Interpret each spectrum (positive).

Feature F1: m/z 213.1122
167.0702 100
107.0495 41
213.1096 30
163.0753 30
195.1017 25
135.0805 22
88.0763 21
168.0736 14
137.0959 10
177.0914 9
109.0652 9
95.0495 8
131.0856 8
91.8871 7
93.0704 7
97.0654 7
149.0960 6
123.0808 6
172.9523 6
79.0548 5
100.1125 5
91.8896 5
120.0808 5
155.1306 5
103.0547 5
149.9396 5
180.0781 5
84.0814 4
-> Tentatively 4-(3-hydroxypropyl)-2,6-dimethoxyphenol, COc1cc(CCCO)cc(OC)c1O (C11H16O4, [M+H]+). Likely class: Phenols. Retention 2.2 min.
Chance of each structure for C11H16O4 [M+H]+: 4-(3-hydroxypropyl)-2,6-dimethoxyphenol, COc1cc(CCCO)cc(OC)c1O: 0.64; not listed: 0.36
Peak assignments: 195.1017 C11H15O3+; 177.0914 C11H13O2+; 167.0702 C9H11O3+; 163.0753 C10H11O2+; 149.0960 C10H13O+; 137.0959 C9H13O+; 135.0805 C9H11O+; 131.0856 C10H11+; 123.0808 C8H11O+; 109.0652 C7H9O+; 107.0495 C7H7O+; 103.0547 C8H7+; 97.0654 C6H9O+; 95.0495 C6H7O+; 93.0704 C7H9+; 79.0548 C6H7+

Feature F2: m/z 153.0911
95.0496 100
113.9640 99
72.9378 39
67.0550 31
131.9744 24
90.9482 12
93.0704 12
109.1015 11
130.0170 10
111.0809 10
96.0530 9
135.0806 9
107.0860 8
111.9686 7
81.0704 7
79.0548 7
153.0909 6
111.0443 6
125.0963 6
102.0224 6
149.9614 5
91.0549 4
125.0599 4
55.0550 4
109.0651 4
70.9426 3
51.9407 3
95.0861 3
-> Likely formula C9H12O2 ([M+H]+, ion C9H13O2+). Much of the strong signal is not assigned to this ion. Retention 2.3 min.

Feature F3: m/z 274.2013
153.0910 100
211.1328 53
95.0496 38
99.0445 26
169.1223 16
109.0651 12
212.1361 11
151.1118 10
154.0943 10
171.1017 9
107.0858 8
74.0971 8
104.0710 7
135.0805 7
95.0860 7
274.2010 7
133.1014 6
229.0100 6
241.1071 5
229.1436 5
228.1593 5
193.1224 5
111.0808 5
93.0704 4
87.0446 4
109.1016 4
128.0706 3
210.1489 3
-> Best ion formula, uncertain: C14H28NO4+. Retention 2.3 min.
Peak assignments: 274.2010 C14H28NO4+ (precursor); 229.1436 C12H21O4+; 228.1593 C12H22NO3+; 211.1328 C12H19O3+; 193.1224 C12H17O2+; 171.1017 C9H15O3+; 169.1223 C10H17O2+; 135.0805 C9H11O+; 133.1014 C10H13+; 111.0808 C7H11O+; 109.0651 C7H9O+; 107.0858 C8H11+; 99.0445 C5H7O2+; 95.0860 C7H11+; 95.0496 C6H7O+; 93.0704 C7H9+; 87.0446 C4H7O2+

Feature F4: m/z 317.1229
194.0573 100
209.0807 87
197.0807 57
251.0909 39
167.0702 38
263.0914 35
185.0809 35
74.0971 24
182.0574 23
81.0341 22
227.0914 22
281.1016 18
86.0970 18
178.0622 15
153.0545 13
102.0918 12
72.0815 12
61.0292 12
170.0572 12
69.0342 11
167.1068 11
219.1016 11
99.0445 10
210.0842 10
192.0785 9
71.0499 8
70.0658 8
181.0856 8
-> Mass differences fit 2 H2O to 281.1016, 3 H2O to 263.0914, C5H8O4 to 185.0809. Small ions: 102.0918 C5H12NO+, 99.0445 C5H7O2+, 86.0970 C5H12N+, 81.0341 C5H5O+, 74.0971 C4H12N+, 69.0342 C4H5O+. Retention 2.2 min.

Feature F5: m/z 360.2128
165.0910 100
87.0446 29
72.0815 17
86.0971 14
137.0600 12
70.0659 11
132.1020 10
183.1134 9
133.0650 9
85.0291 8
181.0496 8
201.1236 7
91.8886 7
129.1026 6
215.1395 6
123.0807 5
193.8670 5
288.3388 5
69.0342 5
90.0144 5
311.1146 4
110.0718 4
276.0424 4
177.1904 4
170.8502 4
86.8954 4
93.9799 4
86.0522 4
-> Likely formula C16H29N3O6 ([M+H]+, ion C16H30N3O6+). This scan alone may not settle the call. Retention 2.2 min.
Chance of each structure for C16H29N3O6 [M+H]+: Glu-Val-Leu, CC(C)CC(NC(=O)C(NC(=O)C(N)CCC(=O)O)C(C)C)C(=O)O: 0.07; Glu-Val-Ile, CCC(C)C(NC(=O)C(NC(=O)C(N)CCC(=O)O)C(C)C)C(=O)O: 0.03; not listed: 0.90
Peak assignments: 215.1395 C10H19N2O3+; 201.1236 C9H17N2O3+; 183.1134 C9H15N2O2+; 181.0496 C9H9O4+; 165.0910 C10H13O2+; 137.0600 C8H9O2+; 133.0650 C9H9O+; 132.1020 C6H14NO2+; 129.1026 C6H13N2O+; 123.0807 C8H11O+; 110.0718 C5H8N3+; 87.0446 C4H7O2+; 86.0971 C5H12N+; 85.0291 C4H5O2+; 72.0815 C4H10N+; 70.0659 C4H8N+; 69.0342 C4H5O+

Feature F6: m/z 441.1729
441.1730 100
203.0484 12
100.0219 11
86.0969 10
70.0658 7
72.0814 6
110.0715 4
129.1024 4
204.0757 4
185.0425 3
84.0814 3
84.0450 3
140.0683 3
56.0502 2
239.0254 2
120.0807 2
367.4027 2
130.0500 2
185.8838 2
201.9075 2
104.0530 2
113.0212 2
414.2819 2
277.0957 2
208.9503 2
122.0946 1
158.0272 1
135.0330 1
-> Small ions: 130.0500 C5H8NO3+, 129.1024 C6H13N2O+, 120.0807 C8H10N+, 110.0715 C5H8N3+, 86.0969 C5H12N+, 84.0814 C5H10N+, 84.0450 C4H6NO+, 72.0814 C4H10N+. Retention 2.3 min.

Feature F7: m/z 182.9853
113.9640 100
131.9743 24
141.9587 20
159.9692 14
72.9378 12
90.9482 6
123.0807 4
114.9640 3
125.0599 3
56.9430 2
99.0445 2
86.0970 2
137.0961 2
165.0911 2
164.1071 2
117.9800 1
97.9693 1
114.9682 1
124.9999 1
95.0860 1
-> Likely inorganic or metal-containing ion. Retention 2.2 min.

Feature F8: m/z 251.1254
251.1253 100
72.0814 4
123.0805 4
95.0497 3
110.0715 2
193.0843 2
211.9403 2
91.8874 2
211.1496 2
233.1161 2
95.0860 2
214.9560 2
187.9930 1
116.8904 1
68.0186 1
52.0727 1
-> Best ion formula, uncertain: C12H20NaO4+. This scan alone may not settle the call. Retention 2.3 min.

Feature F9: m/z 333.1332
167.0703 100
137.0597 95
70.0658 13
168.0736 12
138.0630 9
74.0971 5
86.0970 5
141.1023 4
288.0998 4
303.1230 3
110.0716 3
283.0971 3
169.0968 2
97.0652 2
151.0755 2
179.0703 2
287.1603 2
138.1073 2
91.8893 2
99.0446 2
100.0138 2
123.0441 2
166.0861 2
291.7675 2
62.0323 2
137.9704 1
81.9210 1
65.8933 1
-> Possibly a dimer of the ion at 167.0703. Small ions: 74.0971 C4H12N+, 70.0658 C4H8N+. Retention 2.2 min.

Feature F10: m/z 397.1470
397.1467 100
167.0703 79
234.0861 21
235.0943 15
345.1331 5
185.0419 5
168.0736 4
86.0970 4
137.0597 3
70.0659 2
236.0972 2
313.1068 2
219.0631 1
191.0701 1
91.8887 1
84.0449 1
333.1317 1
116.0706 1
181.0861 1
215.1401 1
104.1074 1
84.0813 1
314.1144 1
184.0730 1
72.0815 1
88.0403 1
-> [M+Na]+ of C17H26O9; a weak lead is Dihydrosyringin, COc1cc(CCCO)cc(OC)c1OC1OC(CO)C(O)C(O)C1O or something close to it. Retention 2.2 min.
Chance of each structure for C17H26O9 [M+Na]+: Dihydrosyringin, COc1cc(CCCO)cc(OC)c1OC1OC(CO)C(O)C(O)C1O: 0.41; not listed: 0.59
Peak assignments: 397.1467 C17H26NaO9+ (precursor); 235.0943 C11H16NaO4+; 234.0861 C11H15NaO4+•; 185.0419 C6H10NaO5+; 167.0703 C9H11O3+

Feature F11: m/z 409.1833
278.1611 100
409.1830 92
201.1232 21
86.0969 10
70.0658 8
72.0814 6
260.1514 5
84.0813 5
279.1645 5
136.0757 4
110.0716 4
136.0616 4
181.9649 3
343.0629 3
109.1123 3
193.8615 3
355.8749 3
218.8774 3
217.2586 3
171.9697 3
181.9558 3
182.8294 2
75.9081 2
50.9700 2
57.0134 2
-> Small ions: 86.0969 C5H12N+, 72.0814 C4H10N+, 70.0658 C4H8N+. Retention 2.3 min.

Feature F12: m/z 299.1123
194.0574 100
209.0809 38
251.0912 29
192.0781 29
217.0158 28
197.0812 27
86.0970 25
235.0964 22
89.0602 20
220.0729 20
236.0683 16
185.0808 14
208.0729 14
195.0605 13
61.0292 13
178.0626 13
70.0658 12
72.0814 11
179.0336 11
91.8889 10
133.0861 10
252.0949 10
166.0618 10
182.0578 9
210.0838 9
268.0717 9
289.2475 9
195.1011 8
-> Mass differences fit CH2O2 + H2O to 235.0964. Small ions: 133.0861 C6H13O3+, 89.0602 C4H9O2+, 86.0970 C5H12N+, 72.0814 C4H10N+, 70.0658 C4H8N+. Retention 2.2 min.

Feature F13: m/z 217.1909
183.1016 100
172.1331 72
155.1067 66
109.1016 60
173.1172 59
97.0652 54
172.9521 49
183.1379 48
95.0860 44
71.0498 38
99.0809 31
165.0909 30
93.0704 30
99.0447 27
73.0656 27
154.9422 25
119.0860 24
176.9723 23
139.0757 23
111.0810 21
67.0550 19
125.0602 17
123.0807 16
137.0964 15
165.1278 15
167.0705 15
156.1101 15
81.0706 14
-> Best ion formula, uncertain: C11H25N2O2+. Another ion of the same compound would help confirm this. Much of the strong signal is not assigned to this ion. Retention 2.3 min.

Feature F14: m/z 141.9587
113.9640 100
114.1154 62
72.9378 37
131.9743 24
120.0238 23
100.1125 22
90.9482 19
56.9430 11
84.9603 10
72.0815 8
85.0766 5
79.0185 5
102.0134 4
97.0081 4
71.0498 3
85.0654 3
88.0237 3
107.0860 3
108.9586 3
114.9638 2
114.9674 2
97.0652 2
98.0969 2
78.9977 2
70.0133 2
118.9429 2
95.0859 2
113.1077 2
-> Likely inorganic or metal-containing ion. Retention 2.3 min.

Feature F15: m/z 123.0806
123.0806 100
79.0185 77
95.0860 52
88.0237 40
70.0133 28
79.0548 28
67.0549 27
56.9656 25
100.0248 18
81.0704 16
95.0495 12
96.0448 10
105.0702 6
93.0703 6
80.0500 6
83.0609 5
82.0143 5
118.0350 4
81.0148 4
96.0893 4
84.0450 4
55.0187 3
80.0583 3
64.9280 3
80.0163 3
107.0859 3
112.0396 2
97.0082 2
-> Likely formula C8H10O ([M+H]+, ion C8H11O+). Retention 2.3 min.
Peak assignments: 123.0806 C8H11O+ (precursor); 105.0702 C8H9+; 95.0860 C7H11+; 95.0495 C6H7O+; 93.0703 C7H9+; 81.0704 C6H9+; 79.0548 C6H7+; 79.0185 C5H3O+; 67.0549 C5H7+; 55.0187 C3H3O+

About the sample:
Source: Homo sapiens
Instrument: Q Exactive
Study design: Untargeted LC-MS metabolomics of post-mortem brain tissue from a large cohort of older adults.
Material: brain tissue
Title: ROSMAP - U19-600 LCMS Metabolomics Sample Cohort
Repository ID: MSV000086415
